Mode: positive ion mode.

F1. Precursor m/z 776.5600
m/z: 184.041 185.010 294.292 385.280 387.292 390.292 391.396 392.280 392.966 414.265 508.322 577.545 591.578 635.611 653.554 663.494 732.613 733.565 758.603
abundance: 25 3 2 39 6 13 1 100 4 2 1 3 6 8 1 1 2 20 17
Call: Ion formula probably C45H79NO7P+. A better scan would help confirm this. Estimated probability 0.72. tR 51.4 min.
Fragment ions: 591.578 C43H75+; 392.280 C23H38NO4+

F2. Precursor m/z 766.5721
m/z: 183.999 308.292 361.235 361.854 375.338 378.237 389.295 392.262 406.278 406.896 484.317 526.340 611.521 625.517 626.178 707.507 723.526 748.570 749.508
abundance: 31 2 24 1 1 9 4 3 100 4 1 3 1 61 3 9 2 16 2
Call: Ion formula probably C44H81NO7P+. tR 51.5 min.

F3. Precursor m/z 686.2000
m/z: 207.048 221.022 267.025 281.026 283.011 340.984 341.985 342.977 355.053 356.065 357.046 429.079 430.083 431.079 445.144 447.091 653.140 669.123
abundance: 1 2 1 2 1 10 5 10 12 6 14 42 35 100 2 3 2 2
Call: Likely siloxane background ion. A better scan would help confirm this. Estimated probability 0.92. tR 51.8 min.

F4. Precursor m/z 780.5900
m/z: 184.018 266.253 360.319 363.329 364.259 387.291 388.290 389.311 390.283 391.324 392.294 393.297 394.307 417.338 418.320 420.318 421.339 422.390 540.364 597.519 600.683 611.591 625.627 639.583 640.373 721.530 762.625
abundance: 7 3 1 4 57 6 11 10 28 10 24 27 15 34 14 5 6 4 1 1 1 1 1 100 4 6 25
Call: Ion formula probably C45H83NO7P+. A better scan would help confirm this. Estimated probability 0.70. tR 51.3 min.
Fragment ions: 420.318 C22H47NO4P+; 393.297 C24H41O4+

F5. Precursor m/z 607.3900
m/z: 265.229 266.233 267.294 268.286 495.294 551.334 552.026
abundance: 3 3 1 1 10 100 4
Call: Ion formula probably C38H56O4P+. A better scan would help confirm this. Much of the strong signal is not assigned to this ion. tR 51.5 min.

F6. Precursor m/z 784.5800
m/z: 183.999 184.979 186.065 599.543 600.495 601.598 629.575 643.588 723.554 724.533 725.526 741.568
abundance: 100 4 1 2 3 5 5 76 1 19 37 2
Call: Ion formula probably C44H83NO8P+. A better scan would help confirm this. Estimated probability 0.73. tR 51.1 min.
Fragment ions: 183.999 C3H7NO6P+

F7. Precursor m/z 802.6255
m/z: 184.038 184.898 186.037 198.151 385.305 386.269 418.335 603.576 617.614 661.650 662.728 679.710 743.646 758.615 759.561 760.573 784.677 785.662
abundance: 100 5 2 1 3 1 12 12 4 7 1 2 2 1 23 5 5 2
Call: Ion formula probably C45H89NO8P+. A better scan would help confirm this. Estimated probability 0.69. tR 51.4 min.
Fragment ions: 661.650 C44H85O3+; 603.576 C37H80O3P+

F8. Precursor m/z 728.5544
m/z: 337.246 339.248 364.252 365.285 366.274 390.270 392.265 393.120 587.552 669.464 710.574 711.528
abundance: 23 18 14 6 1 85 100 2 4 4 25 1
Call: Ion formula probably C41H79NO7P+. Likely class: Glycerophospholipids. A better scan would help confirm this. Estimated probability 0.86. tR 51.2 min.
Fragment ions: 339.248 C20H35O4+; 337.246 C17H38O4P+

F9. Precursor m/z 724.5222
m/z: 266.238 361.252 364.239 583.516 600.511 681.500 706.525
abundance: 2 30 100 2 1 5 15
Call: Ion formula probably C41H75NO7P+. A better scan would help confirm this. Estimated probability 0.82. tR 50.6 min.

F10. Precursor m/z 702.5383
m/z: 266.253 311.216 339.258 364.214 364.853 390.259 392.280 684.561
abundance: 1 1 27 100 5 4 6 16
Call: Ion formula probably C39H77NO7P+. tR 51.1 min.

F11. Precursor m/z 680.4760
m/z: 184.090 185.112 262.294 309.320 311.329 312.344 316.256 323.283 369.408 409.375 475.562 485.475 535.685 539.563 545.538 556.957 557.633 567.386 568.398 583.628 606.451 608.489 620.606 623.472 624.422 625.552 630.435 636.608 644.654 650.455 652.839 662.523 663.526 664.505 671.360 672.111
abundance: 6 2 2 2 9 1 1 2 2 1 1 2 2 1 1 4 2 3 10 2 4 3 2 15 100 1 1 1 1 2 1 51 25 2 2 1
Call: Ion formula probably C42H67NO4P+. This ion alone may not settle the call. Estimated probability 0.56. tR 51.3 min.
Fragment ions: 624.422 C38H59NO4P+; 311.329 C21H43O+

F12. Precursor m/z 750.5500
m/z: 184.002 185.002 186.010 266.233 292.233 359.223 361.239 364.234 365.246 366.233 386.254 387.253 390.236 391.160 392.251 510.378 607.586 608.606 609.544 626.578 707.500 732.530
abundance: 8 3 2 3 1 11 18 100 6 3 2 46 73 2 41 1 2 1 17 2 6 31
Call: Ranked ion formulas (unconfirmed): C43H76NO9+, score 0.27. tR 51.7 min.

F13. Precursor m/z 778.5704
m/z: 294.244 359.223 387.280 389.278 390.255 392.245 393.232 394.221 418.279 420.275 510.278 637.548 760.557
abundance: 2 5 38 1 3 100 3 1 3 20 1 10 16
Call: Likely the lipid PE O-40:6 (C45H80NO7P, [M+H]+). A better scan would help confirm this. Estimated probability 0.74. tR 51.4 min.
Fragment ions: 760.557 C45H79NO6P+

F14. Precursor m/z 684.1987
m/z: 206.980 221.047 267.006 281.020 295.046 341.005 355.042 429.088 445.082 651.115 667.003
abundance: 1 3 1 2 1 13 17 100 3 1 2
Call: Likely siloxane background ion. A better scan would help confirm this. Estimated probability 0.93. tR 51.7 min.

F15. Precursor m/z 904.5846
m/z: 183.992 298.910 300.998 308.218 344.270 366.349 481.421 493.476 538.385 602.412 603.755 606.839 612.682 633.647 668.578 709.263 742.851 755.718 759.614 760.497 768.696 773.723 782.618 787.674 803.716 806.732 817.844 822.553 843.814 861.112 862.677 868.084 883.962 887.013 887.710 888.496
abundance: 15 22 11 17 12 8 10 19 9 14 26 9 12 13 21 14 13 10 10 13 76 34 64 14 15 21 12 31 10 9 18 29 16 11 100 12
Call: Ion formula probably C47H87NO13P+. Much of the strong signal is not assigned to this ion. tR 51.6 min.

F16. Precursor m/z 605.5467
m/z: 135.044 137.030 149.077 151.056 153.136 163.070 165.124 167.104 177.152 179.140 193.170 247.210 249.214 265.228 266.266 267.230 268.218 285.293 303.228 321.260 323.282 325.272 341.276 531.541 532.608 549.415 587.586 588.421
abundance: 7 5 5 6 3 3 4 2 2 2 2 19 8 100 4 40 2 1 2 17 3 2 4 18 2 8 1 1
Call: Ion formula probably C39H73O4+. A better scan would help confirm this. tR 51.5 min.

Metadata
Species: Homo sapiens
Mass spectrometer: LTQ Orbitrap Velos
Preparation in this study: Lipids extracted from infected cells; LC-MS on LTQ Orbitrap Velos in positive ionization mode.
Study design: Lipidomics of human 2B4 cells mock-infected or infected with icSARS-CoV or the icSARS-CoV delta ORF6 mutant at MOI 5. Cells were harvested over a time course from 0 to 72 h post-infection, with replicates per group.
Dose: MOI 5
Material: cells
Strain: 2B4
Time: 12 h post-infection
Method: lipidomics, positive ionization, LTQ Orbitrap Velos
Treatment: mock infection
Project: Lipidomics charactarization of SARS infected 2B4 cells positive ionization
Tags: proteomics
MassIVE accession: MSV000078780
